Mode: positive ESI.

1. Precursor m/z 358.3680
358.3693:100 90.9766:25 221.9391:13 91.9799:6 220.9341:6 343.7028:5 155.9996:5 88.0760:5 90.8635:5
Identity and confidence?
Best ion formula, uncertain: C22H48NO2+. RT 785 s.

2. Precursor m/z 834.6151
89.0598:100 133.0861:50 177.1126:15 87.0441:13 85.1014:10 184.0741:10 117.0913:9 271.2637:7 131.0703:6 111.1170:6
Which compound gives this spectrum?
[M+NH4]+ of C41H84O15; a weak lead is CCCCCCCCCCCCCOCCOCCOCCOCCOCCOCCOCCOCCOCCOCCOCCOCCOCCOCCO or something close to it. Likely class: Organooxygen compounds. Estimated probability 0.51. RT 661 s.
Peaks:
  m/z 85.1014 C6H13+
  m/z 87.0441 C4H7O2+
  m/z 89.0598 C4H9O2+
  m/z 111.1170 C8H15+
  m/z 117.0913 C6H13O2+
  m/z 131.0703 C6H11O3+
  m/z 133.0861 C6H13O3+
  m/z 177.1126 C8H17O4+
  m/z 271.2637 C17H35O2+
Possible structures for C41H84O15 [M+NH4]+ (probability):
  CCCCCCCCCCCCCOCCOCCOCCOCCOCCOCCOCCOCCOCCOCCOCCOCCOCCOCCO: 0.37
  CC(C)CCCCCCCCCCOCCOCCOCCOCCOCCOCCOCCOCCOCCOCCOCCOCCOCCOCCO: 0.05
  something else: 0.58

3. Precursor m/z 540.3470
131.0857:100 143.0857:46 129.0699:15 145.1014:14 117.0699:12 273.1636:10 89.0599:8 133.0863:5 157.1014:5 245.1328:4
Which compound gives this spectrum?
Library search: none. Ranked ion formulas (unconfirmed): C36H46NO3+ (92% of fragment height); C28H50N3O5S+ (92% of fragment height). If C36H46NO3+: main product ions: 273.1636 C21H21+, 245.1328 C19H17+, 157.1014 C12H13+, 145.1014 C11H13+, 143.0857 C11H11+, 131.0857 C10H11+, 129.0699 C10H9+, 117.0699 C9H9+. RT 690 s.

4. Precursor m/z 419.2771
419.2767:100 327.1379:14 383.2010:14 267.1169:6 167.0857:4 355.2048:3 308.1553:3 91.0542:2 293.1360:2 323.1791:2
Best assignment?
Best ion formula, uncertain: C23H40NaO5+. Another ion of the same compound would help confirm this. RT 645 s.

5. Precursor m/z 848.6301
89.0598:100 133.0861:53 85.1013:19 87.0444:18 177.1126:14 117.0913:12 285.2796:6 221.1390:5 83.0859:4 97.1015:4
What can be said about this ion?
Likely formula C42H86O15 ([M+NH4]+, ion C42H90NO15+). Likely class: Organooxygen compounds. Estimated probability 0.79. RT 675 s.
Peaks:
  m/z 83.0859 C6H11+
  m/z 85.1013 C6H13+
  m/z 87.0444 C4H7O2+
  m/z 89.0598 C4H9O2+
  m/z 97.1015 C7H13+
  m/z 117.0913 C6H13O2+
  m/z 133.0861 C6H13O3+
  m/z 177.1126 C8H17O4+
  m/z 221.1390 C10H21O5+
  m/z 285.2796 C18H37O2+
Possible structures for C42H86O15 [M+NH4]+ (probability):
  CCCCCCCCCCCCCCOCCOCCOCCOCCOCCOCCOCCOCCOCCOCCOCCOCCOCCOCCO: 0.47
  something else: 0.53

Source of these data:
Source given for the study: environmental samples
Instrument: Q Exactive
Method: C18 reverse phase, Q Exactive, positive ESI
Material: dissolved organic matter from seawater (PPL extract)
Extract: solid phase extraction (PPL), methanol
Data set: Lab ETNP 2017 and 2018
